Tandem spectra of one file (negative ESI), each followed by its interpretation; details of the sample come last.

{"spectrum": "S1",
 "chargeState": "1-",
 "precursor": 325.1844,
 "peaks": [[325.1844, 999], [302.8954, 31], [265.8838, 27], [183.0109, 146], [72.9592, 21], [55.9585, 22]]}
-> Tentative composition C18H29O3S-. tR 2.2 min.

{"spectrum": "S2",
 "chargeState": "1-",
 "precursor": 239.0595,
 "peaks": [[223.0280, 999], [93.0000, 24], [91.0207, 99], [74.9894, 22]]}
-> Tentative formulas, best first: C8H15O6S-, score 0.23. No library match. tR 0.5 min.

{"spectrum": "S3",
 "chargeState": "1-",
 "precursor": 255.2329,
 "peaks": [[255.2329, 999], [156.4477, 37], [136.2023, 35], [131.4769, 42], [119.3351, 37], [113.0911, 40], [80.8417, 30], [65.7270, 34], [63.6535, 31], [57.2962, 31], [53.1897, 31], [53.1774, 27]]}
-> Tentative composition C16H31O2-. This scan alone may not settle the call. tR 1.4 min.

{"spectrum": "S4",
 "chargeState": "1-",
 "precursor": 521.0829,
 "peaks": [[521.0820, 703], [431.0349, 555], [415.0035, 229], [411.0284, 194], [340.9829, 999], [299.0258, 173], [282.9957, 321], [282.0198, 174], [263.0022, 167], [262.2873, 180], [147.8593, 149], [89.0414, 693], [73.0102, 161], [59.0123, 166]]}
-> Tentative formulas, best first: C29H15ClFN4O3-, score 0.09. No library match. tR 2.3 min.

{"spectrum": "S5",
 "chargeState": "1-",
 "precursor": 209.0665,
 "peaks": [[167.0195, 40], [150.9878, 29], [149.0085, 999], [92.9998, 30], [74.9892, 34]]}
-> Tentative formulas, best first: C6H8F3N4O-, score 0.72. The first would be C6H9F3N4O as [M-H]-. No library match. tR 2.3 min.

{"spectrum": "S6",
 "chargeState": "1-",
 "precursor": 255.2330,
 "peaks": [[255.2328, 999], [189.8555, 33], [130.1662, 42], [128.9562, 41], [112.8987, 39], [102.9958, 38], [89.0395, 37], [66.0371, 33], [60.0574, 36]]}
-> Tentative composition C16H31O2-. tR 1.0 min.

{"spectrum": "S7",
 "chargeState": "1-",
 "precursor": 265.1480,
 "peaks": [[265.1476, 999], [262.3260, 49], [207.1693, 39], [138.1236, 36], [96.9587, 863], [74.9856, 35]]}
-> Tentative composition C12H25O4S-. tR 1.8 min.

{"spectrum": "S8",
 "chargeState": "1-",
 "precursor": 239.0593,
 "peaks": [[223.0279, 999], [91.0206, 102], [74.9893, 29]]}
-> Tentative formulas, best first: C11H12ClN2O2-, score 0.82. The first would be C11H13ClN2O2 as [M-H]-. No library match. tR 2.5 min.

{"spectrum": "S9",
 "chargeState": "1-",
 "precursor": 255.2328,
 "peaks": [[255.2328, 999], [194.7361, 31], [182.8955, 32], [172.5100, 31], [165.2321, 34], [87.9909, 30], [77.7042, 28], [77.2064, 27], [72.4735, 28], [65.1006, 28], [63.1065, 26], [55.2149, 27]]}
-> Tentative composition C16H31O2-. This scan alone may not settle the call. tR 1.2 min.

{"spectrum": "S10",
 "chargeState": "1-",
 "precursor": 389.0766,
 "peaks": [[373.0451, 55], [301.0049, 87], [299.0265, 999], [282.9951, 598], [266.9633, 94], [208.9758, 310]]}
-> No formula scored well. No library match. tR 2.4 min.

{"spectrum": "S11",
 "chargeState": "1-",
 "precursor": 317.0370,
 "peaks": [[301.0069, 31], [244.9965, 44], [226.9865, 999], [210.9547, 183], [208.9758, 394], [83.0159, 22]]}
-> Reads as inorganic or metal-containing ion. tR 2.4 min.

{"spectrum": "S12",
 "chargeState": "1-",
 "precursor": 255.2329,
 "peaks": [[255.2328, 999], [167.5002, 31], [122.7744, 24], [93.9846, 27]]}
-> Tentative composition C16H31O2-. This scan alone may not settle the call. tR 2.2 min.

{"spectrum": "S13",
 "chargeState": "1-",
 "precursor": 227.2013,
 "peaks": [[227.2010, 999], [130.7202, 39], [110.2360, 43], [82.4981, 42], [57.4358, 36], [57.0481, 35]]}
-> Tentative composition C14H27O2-. This scan alone may not settle the call. tR 2.1 min.

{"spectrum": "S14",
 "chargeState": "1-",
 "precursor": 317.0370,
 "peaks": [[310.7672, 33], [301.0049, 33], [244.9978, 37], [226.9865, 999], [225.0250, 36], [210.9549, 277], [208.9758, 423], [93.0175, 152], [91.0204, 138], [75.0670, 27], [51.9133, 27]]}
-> Reads as inorganic or metal-containing ion. tR 2.0 min.

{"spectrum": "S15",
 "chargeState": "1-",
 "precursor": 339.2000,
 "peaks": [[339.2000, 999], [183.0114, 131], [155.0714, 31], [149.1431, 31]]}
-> Tentative composition C19H31O3S-. tR 2.3 min.

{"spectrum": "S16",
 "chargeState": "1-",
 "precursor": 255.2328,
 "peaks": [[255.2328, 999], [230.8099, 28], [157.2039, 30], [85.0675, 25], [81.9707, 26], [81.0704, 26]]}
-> The ion is C16H31O2-. tR 1.9 min.

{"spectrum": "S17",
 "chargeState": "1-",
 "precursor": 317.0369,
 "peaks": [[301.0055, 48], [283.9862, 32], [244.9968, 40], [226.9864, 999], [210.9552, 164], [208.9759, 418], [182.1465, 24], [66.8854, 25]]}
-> Reads as inorganic or metal-containing ion. tR 1.4 min.

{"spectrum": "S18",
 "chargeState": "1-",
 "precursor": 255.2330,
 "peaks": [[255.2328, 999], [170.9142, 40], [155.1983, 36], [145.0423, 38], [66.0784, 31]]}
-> The ion is C16H31O2-. tR 0.5 min.

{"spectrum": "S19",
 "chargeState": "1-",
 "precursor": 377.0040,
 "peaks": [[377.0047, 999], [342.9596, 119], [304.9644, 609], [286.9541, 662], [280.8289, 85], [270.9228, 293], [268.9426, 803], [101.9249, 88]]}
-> Reads as inorganic or metal-containing ion. tR 2.3 min.

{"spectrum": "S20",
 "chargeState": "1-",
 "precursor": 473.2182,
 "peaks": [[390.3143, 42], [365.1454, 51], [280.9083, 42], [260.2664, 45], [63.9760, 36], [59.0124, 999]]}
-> Tentative composition C26H33O8-. tR 1.8 min.

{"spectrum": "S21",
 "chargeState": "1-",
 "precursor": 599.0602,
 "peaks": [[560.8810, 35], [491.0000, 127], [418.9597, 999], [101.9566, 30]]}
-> Reads as inorganic or metal-containing ion. tR 2.4 min.

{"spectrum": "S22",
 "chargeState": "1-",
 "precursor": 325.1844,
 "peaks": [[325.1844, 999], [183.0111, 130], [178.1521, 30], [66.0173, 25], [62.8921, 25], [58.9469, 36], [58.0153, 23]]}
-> Tentative composition C18H29O3S-. This scan alone may not settle the call. tR 1.9 min.

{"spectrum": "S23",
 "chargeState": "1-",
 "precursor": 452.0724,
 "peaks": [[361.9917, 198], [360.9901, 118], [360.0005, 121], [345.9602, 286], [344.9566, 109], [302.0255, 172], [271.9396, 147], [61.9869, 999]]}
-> Reads as inorganic or metal-containing ion. The spectrum may be mixed. tR 2.4 min.

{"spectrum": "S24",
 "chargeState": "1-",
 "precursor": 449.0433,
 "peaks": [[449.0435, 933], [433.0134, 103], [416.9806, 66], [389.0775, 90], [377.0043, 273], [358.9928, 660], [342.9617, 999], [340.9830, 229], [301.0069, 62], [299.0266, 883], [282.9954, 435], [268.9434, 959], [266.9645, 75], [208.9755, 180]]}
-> No formula scored well. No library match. tR 2.4 min.

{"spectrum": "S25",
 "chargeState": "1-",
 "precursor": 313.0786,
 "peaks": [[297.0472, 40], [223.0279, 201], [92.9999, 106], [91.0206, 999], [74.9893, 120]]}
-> Tentative formulas, best first: C14H18ClN2O2S-, score 0.09. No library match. tR 1.9 min.

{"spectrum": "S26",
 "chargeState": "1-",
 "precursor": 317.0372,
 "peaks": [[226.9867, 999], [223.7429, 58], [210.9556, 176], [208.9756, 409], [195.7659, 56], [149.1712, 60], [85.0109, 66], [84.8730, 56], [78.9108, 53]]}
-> Reads as inorganic or metal-containing ion. tR 1.0 min.

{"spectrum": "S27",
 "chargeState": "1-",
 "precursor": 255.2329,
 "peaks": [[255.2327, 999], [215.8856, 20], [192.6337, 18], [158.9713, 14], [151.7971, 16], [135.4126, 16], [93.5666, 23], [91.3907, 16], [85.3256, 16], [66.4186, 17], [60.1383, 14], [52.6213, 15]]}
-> Tentative composition C16H31O2-. This scan alone may not settle the call. tR 2.3 min.

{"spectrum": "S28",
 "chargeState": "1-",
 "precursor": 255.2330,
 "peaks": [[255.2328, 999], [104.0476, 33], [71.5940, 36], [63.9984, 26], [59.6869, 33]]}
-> The ion is C16H31O2-. This scan alone may not settle the call. tR 0.7 min.

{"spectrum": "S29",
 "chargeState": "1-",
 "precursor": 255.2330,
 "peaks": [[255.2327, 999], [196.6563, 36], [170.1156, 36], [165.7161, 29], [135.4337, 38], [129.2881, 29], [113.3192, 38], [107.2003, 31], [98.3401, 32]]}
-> The ion is C16H31O2-. This scan alone may not settle the call. tR 0.8 min.

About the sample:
Species: Homo sapiens
MS platform: Thermo Scientific Q Exactive Orbitrap
Preparation in this study: 40 µL CSF extracted with cold MeOH:MeCN:H2O (5:3:2), shaken, centrifuged; supernatant analysed by UHPLC-MS on Q Exactive or Exploris 120, positive and negative modes, metabolomics, lipidomics and oxylipin panels.
Material: cerebrospinal fluid
Treatment: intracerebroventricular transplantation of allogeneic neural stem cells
Method: lipidomics negative mode
Clinical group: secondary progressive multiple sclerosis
Time: 6 months after transplantation
Project: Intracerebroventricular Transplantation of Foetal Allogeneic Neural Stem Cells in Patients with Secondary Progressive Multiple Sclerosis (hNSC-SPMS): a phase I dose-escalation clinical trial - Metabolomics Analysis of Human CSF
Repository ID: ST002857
